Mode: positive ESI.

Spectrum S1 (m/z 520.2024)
85.0290 <0.03> = C4H5O2+
118.0655 <0.02> = C8H8N+
124.0393 <0.02> = C6H6NO2+
127.0390 <0.02> = C6H7O3+
139.0384 <0.03> = C7H7O3+
160.0753 <0.02> = C10H10NO+
166.0861 <0.03> = C9H12NO2+
185.8134 <0.01>
188.0706 <0.02> = C11H10NO2+
218.0796 <0.02>
230.0805 <0.02> = C13H12NO3+
236.0914 <0.04> = C12H14NO4+
250.1073 <0.03> = C13H16NO4+
260.0900 <0.03>
262.1074 <0.03> = C14H16NO4+
268.1172 <0.04> = C13H18NO5+
272.0906 <0.04> = C15H14NO4+
286.1064 <0.02> = C16H16NO4+
290.1017 <0.14>
304.1175 <0.05>
308.1115 <0.04> = C15H18NO6+
322.1278 <0.13> = C16H20NO6+
326.1229 <0.26> = C15H20NO7+
337.6581 <0.03>
337.6959 <0.02>
337.7623 <0.01>
337.8357 <0.01>
340.1383 <0.16> = C16H22NO7+
358.1484 <0.26> = C16H24NO8+
438.2046 <0.02>
466.1727 <0.03>
484.1829 <0.04>
488.1752 <0.03> = C21H30NO12+
502.1884 <0.04>
507.4691 <0.01>
520.2016 <1.00> = C22H34NO13+ (precursor)
ID: Ion C22H34NO13+, likely [M+H]+ of C22H33NO13; structure open. Elutes at 113 s.

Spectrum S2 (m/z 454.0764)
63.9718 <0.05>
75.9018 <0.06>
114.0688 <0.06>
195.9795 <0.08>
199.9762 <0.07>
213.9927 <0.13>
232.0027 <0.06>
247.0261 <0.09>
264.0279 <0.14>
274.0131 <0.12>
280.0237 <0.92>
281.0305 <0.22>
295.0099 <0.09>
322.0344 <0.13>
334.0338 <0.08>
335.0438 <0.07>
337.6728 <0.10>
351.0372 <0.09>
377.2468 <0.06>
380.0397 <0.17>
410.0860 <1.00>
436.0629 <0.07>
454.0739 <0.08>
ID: Precursor loses CO2 to 410.0860, C5H8O4 to 322.0344, C6H12O6 to 274.0131. Elutes at 114 s.

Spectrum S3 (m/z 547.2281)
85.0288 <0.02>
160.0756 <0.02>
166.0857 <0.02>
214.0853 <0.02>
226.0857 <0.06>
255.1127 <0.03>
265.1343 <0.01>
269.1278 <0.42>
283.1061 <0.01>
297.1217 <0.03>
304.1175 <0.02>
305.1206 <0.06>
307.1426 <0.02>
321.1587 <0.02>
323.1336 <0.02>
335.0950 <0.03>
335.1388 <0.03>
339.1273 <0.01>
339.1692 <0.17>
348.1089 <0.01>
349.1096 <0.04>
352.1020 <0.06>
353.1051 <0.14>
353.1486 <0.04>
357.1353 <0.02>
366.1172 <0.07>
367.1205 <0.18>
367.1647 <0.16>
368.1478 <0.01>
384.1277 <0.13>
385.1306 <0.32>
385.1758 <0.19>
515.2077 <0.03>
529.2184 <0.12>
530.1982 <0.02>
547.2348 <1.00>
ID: Precursor loses H2O to 529.2184, C6H10O5 to 385.1758, C6H12O6 to 367.1647. Elutes at 116 s.

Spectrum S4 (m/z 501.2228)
381.1811 <0.02> = C22H25N2O4+
411.1896 <0.11>
423.1893 <0.01>
441.2015 <0.20> = C24H29N2O6+
483.2115 <0.02> = C26H31N2O7+
501.2222 <1.00> = C26H33N2O8+ (precursor)
ID: Ion C26H33N2O8+, likely [M+H]+ of C26H32N2O8; structure open. Elutes at 119 s.

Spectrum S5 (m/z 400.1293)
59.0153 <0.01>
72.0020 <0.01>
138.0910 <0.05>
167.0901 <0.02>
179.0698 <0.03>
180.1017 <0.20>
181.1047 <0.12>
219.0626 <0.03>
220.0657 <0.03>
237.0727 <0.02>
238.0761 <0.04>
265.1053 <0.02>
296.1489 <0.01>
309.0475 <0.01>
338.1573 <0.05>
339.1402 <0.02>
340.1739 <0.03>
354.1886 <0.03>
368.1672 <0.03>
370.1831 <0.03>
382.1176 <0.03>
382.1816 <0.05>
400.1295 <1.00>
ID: Precursor loses H2O to 382.1176, C6H10O5 to 238.0761, C6H12O6 to 220.0657. Small ions: 138.0910 C8H12NO+. Formula candidates: C18H23N3NaO4S+ (score 0.08, explains 59%). Elutes at 120 s.

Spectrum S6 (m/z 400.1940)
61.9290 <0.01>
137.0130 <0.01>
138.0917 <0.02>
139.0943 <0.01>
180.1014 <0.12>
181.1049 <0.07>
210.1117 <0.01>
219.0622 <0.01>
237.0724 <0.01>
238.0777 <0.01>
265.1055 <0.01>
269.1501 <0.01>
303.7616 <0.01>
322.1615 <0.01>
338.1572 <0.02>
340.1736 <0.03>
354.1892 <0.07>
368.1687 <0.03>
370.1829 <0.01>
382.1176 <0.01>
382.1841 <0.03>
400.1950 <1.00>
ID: Precursor loses H2O to 382.1841, CH4O to 368.1687, CH2O2 to 354.1892, C2H4O2 to 340.1736. Elutes at 121 s.

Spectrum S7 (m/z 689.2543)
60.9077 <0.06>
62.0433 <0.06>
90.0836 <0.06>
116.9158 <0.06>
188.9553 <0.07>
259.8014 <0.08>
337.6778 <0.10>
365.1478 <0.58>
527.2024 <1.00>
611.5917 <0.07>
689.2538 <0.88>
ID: Precursor loses C6H10O5 to 527.2024, C12H20O10 to 365.1478. Elutes at 122 s.

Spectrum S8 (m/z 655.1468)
58.0809 <0.05>
167.9435 <0.05>
287.2721 <0.06>
321.0574 <0.96> = C13H14NaO8+
337.6960 <0.07>
337.7559 <0.06>
339.0683 <1.00> = C13H16NaO9+
571.2307 <0.06>
ID: Best ion formula, uncertain: C26H32NaO18+. Class: Benzene and substituted derivatives. Elutes at 123 s.

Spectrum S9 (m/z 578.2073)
109.0284 <0.02>
139.0384 <0.02>
145.0498 <0.03>
189.0547 <0.02>
272.9384 <0.02>
276.0870 <0.02>
287.8360 <0.02>
288.0872 <0.03>
308.1149 <0.02>
320.1121 <0.03>
333.2421 <0.02>
334.0925 <0.05>
337.6531 <0.06>
337.7079 <0.03>
337.7655 <0.02>
348.1083 <0.08>
366.1167 <0.21>
380.1327 <0.25> = C18H22NO8+
384.1296 <0.03>
398.1435 <0.42> = C18H24NO9+
398.1925 <0.03>
416.1555 <0.11> = C18H26NO10+
428.3896 <0.03>
514.0274 <0.02>
536.9767 <0.02>
560.1962 <1.00> = C24H34NO14+
578.2057 <0.18> = C24H36NO15+ (precursor)
ID: Best ion formula, uncertain: C24H36NO15+. Elutes at 137 s.

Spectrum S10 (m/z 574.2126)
132.8306 <0.02>
136.0618 <0.04>
136.0755 <0.26> = C8H10NO+
147.0433 <0.02>
165.0543 <0.41> = C9H9O3+
182.0809 <1.00> = C9H12NO3+
230.0783 <0.02>
460.6772 <0.02>
ID: Best ion formula, uncertain: C25H36NO14+. Elutes at 137 s.

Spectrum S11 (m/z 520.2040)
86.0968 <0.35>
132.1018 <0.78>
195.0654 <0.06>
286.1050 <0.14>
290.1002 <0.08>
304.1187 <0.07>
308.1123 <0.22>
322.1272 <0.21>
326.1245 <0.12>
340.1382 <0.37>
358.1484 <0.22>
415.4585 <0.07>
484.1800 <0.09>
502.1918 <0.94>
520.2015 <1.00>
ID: Small ions: 132.1018 C6H14NO2+. Elutes at 137 s.

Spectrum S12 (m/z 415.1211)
59.0749 <0.04>
90.0076 <0.05>
137.0146 <0.05>
185.0414 <0.07> = C6H10NaO5+
195.8883 <0.06>
216.2363 <0.06>
235.0570 <0.12> = C10H12NaO5+
253.0669 <0.13> = C10H14NaO6+
265.0112 <0.06>
289.1041 <0.06> = C14H18NaO5+
292.8690 <0.05>
338.1627 <0.07>
355.1664 <0.36>
369.1443 <0.10>
397.1094 <0.54> = C16H22NaO10+
415.1212 <1.00> = C16H24NaO11+ (precursor)
ID: Ion C16H24NaO11+, likely [M+Na]+ of C16H24O11; structure open. A better scan would help confirm this. Elutes at 139 s.

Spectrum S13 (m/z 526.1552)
146.0600 <0.03>
164.0703 <0.72> = C9H10NO2+
192.0652 <0.13> = C10H10NO3+
210.0757 <1.00> = C10H12NO4+
428.1528 <0.02>
ID: Best ion formula, uncertain: C23H28NO13+. Elutes at 141 s.

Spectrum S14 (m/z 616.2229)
139.0390 <0.07> = C7H7O3+
146.0599 <0.03>
164.0702 <0.58> = C9H10NO2+
177.0551 <0.04>
181.0861 <0.05> = C10H13O3+
183.0644 <0.07> = C9H11O4+
191.0703 <0.02>
192.0650 <0.13> = C10H10NO3+
195.0648 <0.20> = C10H11O4+
209.0803 <0.08> = C11H13O4+
210.0755 <1.00> = C10H12NO4+
226.0706 <0.02>
227.0909 <0.20> = C11H15O5+
337.6507 <0.03>
ID: Best ion formula, uncertain: C27H38NO15+. Elutes at 142 s.

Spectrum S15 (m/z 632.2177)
139.0396 <0.07> = C7H7O3+
177.0548 <0.04>
180.0652 <0.38> = C9H10NO3+
181.0851 <0.03>
183.0659 <0.06> = C9H11O4+
191.0339 <0.02>
195.0650 <0.14> = C10H11O4+
208.0601 <0.03>
209.0442 <0.52> = C10H9O5+
209.0815 <0.05> = C11H13O4+
226.0705 <1.00> = C10H12NO5+
227.0908 <0.17> = C11H15O5+
ID: Best ion formula, uncertain: C27H38NO16+. Elutes at 143 s.

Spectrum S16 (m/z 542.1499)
64.9493 <0.03>
180.0653 <0.44> = C9H10NO3+
209.0441 <0.63> = C10H9O5+
226.0704 <1.00> = C10H12NO5+
243.9547 <0.03>
314.0487 <0.03>
ID: Best ion formula, uncertain: C23H28NO14+. Elutes at 143 s.

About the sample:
Species: Phyla scaberrima
Mass spectrometer: Orbitrap Fusion
Material: stem
Setting: botanical garden, adult live plants
Study: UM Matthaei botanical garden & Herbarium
